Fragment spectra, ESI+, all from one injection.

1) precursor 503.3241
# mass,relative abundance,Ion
109.093,144,
140.105,128,
173.131,92,
191.141,97,
200.115,75,
216.015,94,
216.999,73,
221.992,114,
251.046,999,C12H12O4P+
259.171,109,
372.245,77,
376.160,88,
377.186,193,C21H30O4P+
378.193,75,
391.234,107,
442.368,72,
443.336,73,
457.280,137,
Annotation: Tentative composition C30H48O4P+. A better scan would help confirm this. tR 9.0 min.

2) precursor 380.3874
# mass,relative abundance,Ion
166.988,35,
199.966,42,
256.262,49,C16H34NO+
298.309,999,C19H40NO+ loss of C6H10
299.309,144,
300.308,30,
380.382,227,
Annotation: Likely formula C25H49NO ([M+H]+, ion C25H50NO+). tR 9.1 min.

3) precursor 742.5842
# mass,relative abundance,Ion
123.113,189,
147.063,155,
149.045,315,C5H9O5+
239.095,363,
242.096,166,C18H12N+
276.268,999,C19H34N+
277.260,231,
281.054,198,
282.051,146,
286.278,175,
294.275,150,
299.055,404,
326.972,159,
341.024,264,
415.034,217,
416.040,183,
562.523,286,C36H68NO3+
601.514,191,C39H69O4+
Annotation: Tentative composition C42H80NO9+. tR 9.1 min.

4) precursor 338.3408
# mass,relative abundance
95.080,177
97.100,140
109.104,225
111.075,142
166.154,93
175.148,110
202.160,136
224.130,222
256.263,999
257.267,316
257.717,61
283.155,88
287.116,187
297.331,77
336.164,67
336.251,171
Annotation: Tentative composition C22H44NO+. tR 9.2 min.

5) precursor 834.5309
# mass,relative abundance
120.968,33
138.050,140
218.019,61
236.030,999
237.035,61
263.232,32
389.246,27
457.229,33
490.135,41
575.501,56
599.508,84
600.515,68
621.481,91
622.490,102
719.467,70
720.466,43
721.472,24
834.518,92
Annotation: Likely formula C44H78NO10P ([M+Na]+, ion C44H78NNaO10P+). tR 9.3 min.

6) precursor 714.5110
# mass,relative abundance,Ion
121.098,75,
221.074,140,
237.072,68,
237.220,119,C16H29O+
239.089,361,
263.234,56,
306.279,125,C20H36NO+
319.263,74,C21H35O2+
424.262,123,C23H39NO4P+
425.284,90,C24H42O4P+
452.326,56,
547.296,70,
573.486,999,C37H65O4+
574.491,345,
575.502,287,C37H67O4+
576.511,64,
711.538,81,
712.545,57,
Annotation: Likely formula C39H72NO8P ([M+H]+, ion C39H73NO8P+). Likely class: Glycerophospholipids. A better scan would help confirm this. tR 9.3 min.

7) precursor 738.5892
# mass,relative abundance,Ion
105.069,128,C8H9+
121.100,110,C9H13+
163.999,185,
239.090,208,C12H15O5+
247.258,101,
249.061,88,C9H13O8+
257.112,98,
259.238,239,
276.270,999,C19H34N+
277.274,251,
294.276,214,C19H36NO+
301.281,115,
396.353,97,
397.343,89,C28H45O+
558.528,253,C37H68NO2+
600.505,101,
734.487,116,
736.476,111,
Annotation: Probably HexCer 37:3;O2, C43H79NO8, as [M+H]+. tR 9.3 min.

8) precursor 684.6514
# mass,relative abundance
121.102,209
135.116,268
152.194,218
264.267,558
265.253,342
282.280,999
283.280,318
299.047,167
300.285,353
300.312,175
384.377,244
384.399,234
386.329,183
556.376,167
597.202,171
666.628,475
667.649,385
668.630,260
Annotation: A weak lead: Cer 42:0;O4, C42H85NO5, [M+H]+. tR 9.3 min.

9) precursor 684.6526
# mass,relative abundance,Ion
133.099,69,
155.094,74,
156.053,80,
264.265,230,
265.253,107,C18H33O+
270.275,85,
282.277,999,C18H36NO+
283.280,175,
300.290,335,C18H38NO2+
301.290,168,C22H37+
441.097,69,
630.609,75,
630.639,77,
648.624,238,C42H82NO3+ loss of 2 H2O
649.630,225,
666.636,540,C42H84NO4+ loss of H2O
667.633,295,
682.372,76,
Annotation: Probably Cer 42:0;O4, C42H85NO5, as [M+H]+. tR 9.4 min.

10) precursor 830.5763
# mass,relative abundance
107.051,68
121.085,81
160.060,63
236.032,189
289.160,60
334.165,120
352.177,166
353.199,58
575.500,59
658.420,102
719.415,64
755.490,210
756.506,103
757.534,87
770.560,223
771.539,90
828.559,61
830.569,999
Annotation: Losses from the precursor: C2H4O2 to 770.560. Low-mass fragments fit 121.085 C5H13O3+. tR 9.4 min.

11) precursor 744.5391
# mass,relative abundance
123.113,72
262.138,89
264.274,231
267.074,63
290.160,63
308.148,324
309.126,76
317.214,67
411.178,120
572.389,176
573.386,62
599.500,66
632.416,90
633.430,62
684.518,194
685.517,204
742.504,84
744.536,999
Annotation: Losses from the precursor: C2H4O2 to 684.518. tR 9.4 min.

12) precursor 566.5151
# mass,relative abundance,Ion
96.083,116,
105.065,53,
109.106,52,
111.120,64,
135.117,71,C10H15+
211.054,92,
254.239,44,
259.237,110,
264.269,55,C18H34N+
272.266,100,
276.269,999,C19H34N+
277.272,201,
278.278,81,
294.247,53,
294.282,92,
310.321,63,
338.288,43,
530.457,45,
Annotation: Tentative composition C35H68NO4+. tR 9.4 min.

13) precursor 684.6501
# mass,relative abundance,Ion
107.084,68,C8H11+
121.101,107,C9H13+
252.270,100,C17H34N+
264.268,669,C18H34N+
265.251,241,C18H33O+
282.280,999,C18H36NO+
283.283,156,
300.288,441,C18H38NO2+
301.296,63,
318.317,53,C22H40N+
384.374,104,
630.620,70,C42H80NO2+ loss of 3 H2O
648.630,99,C42H82NO3+ loss of 2 H2O
649.635,62,
649.659,70,
666.635,549,C42H84NO4+ loss of H2O
667.643,246,
668.653,75,
Annotation: A weak lead: Cer 42:0;O4, C42H85NO5, [M+H]+. tR 9.5 min.

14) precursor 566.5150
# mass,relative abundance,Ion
111.116,97,C8H15+
121.105,60,
133.098,87,
175.138,56,
247.245,58,
260.252,58,
272.258,112,C16H34NO2+
276.268,999,C19H34N+
277.273,215,
282.253,58,
282.282,79,
294.277,169,C19H36NO+
310.276,58,C19H36NO2+
310.318,79,
328.357,57,C21H46NO+
338.301,107,
530.488,98,C35H64NO2+ loss of 2 H2O
549.507,69,
Annotation: Tentative composition C35H68NO4+. tR 9.5 min.

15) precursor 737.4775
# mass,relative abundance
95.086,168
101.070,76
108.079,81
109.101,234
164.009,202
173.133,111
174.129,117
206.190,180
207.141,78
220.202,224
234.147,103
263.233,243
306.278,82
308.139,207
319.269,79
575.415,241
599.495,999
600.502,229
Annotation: Low-mass fragments fit 173.133 C13H17+, 101.070 C4H9N2O+, 95.086 C7H11+. tR 9.5 min.

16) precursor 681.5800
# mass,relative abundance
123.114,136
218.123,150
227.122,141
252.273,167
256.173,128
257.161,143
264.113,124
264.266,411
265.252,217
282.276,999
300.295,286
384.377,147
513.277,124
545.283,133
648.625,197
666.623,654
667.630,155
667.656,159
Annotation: Tentative composition C40H77N2O6+. A better scan would help confirm this. Much of the strong signal is not assigned to this ion. tR 9.5 min.

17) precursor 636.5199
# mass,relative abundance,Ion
107.046,74,
150.094,112,
163.108,161,
165.132,61,
190.124,330,C12H16NO+
191.115,77,
192.140,218,
218.108,68,
236.121,90,
262.114,156,
264.123,999,C14H18NO4+
265.130,133,
281.117,71,
327.081,134,
337.251,80,C24H33O+
453.221,174,
579.352,132,
580.373,85,
Annotation: Tentative composition C38H70NO6+. tR 9.6 min.

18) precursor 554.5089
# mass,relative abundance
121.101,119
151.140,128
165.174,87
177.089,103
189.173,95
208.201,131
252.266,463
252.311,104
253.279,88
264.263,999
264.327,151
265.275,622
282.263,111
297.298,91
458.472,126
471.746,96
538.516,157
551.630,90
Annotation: Tentative composition C34H68NO4+. A better scan would help confirm this. Much of the strong signal is not assigned to this ion. tR 9.6 min.

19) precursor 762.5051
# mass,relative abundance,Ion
120.963,338,
164.008,907,C2H8NNaO4P+
184.071,546,
192.075,138,C5H16NNaO3P+
223.129,146,C11H20NaO3+
263.244,258,
346.192,191,
439.217,238,
457.255,183,
575.492,265,
576.516,151,
599.499,412,
600.378,162,C33H56NNaO5P+
600.508,434,
621.490,999,
622.485,271,
719.444,462,
720.476,209,
Annotation: Tentative composition C41H74NNaO8P+. Likely class: Glycerophospholipids. tR 9.6 min.

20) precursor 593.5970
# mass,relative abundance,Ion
135.082,44,
147.077,37,
173.095,53,
179.138,46,
258.221,33,
289.153,29,
299.244,32,
309.319,121,
310.309,999,C20H40NO+
310.374,43,
310.725,30,
311.311,277,
313.265,29,
323.060,37,
327.335,226,C20H43N2O+
328.346,98,
590.471,34,
591.330,44,
Annotation: Likely formula C38H76N2O2 ([M+H]+, ion C38H77N2O2+). A better scan would help confirm this. tR 9.6 min.
Chance of each structure for C38H76N2O2 [M+H]+: CCCCCCCCCCCCCCCCCC(=O)NCCNC(=O)CCCCCCCCCCCCCCCCC (0.31); CC(C)CCCCCCCCCCCCCCC(=O)NCCNC(=O)CCCCCCCCCCCCCCC(C)C (0.05); other (0.64)

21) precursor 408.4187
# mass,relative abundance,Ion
102.094,51,
107.052,50,
130.120,39,
173.113,34,
201.156,52,
206.097,107,
256.272,45,
284.296,432,C18H38NO+
285.296,81,
324.018,35,
326.343,999,C21H44NO+ loss of C6H10
326.400,41,
327.345,293,
333.108,40,
340.352,43,
369.041,34,
393.354,35,
408.417,248,precursor
Annotation: Likely formula C27H53NO ([M+H]+, ion C27H54NO+). A better scan would help confirm this. tR 9.6 min.
Chance of each structure for C27H53NO [M+H]+: CCCCCCCCCCCCCCCCCC(=O)N(C(C)C)C1CCCCC1 (in silico) (0.10); other (0.90)

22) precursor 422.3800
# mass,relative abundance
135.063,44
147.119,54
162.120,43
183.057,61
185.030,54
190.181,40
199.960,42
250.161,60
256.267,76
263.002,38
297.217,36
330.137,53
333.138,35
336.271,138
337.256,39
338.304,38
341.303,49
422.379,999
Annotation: Tentative composition C30H48N+. A better scan would help confirm this. tR 9.6 min.

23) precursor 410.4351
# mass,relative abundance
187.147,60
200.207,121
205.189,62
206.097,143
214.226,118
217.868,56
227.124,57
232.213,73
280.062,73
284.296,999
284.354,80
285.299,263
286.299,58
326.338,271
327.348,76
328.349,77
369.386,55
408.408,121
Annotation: Tentative composition C27H56NO+. tR 9.6 min.

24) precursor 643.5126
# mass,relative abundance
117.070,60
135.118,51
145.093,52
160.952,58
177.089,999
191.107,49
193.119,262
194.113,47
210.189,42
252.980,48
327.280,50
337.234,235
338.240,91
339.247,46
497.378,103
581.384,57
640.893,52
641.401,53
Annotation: Low-mass fragments fit 135.118 C10H15+, 117.070 C9H9+. tR 9.7 min.

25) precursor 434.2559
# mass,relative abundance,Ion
97.101,94,C7H13+
124.021,51,C6H6NS+
134.096,155,C9H12N+
164.962,76,
164.983,65,C8H5S2+
166.931,36,
166.985,82,
167.994,999,C7H6NS2+
168.998,188,
175.145,72,
214.002,72,
270.231,58,
330.273,65,
400.243,65,
434.251,576,precursor
Annotation: Tentative composition C25H40NOS2+. tR 9.8 min.
Chance of each structure for C25H39NOS2 [M+H]+: CCCCCCCCCCCCCCCCCC(=O)Sc1nc2ccccc2s1 (in silico) (0.11); other (0.89)

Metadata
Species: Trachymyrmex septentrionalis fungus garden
Mass spectrometer: maXis
Run details: latitude and longitude as deposited: 33.08 N, 81.77 W; material: fungus garden; extract: dichloromethane-methanol 2:1; method: reverse phase C18, ESI positive, maXis Q-TOF
Data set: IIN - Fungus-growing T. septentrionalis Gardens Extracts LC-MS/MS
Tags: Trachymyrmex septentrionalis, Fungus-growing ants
